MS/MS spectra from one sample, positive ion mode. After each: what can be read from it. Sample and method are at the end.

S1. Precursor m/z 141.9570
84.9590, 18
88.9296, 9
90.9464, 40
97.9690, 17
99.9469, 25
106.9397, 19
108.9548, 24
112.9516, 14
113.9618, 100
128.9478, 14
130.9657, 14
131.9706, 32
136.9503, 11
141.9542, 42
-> Reads as inorganic or metal-containing ion. tR 14.9 min.

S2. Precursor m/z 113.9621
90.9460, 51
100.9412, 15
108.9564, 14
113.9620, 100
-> Reads as inorganic or metal-containing ion. A better scan would help confirm this. tR 14.9 min.

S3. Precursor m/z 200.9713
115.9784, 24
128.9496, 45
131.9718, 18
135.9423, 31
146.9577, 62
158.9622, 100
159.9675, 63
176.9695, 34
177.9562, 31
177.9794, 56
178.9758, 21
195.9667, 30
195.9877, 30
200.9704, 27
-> Best ion formula, uncertain: C9H3ClNaO2+. A better scan would help confirm this. Much of the strong signal is not assigned to this ion. tR 14.9 min.

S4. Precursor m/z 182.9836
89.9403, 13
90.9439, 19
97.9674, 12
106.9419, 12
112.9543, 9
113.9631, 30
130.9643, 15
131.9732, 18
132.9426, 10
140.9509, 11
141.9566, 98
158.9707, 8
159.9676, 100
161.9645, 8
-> Reads as inorganic or metal-containing ion. tR 14.9 min.

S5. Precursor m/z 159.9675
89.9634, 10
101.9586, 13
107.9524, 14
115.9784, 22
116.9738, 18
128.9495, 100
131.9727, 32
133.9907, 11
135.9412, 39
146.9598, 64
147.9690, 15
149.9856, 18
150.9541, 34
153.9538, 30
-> Reads as inorganic or metal-containing ion. tR 14.9 min.

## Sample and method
Source: Citrus sinensis
MS platform: maXis 4G
Strain: Valencia orange
Material: leaf
Extract: ethanol
Project: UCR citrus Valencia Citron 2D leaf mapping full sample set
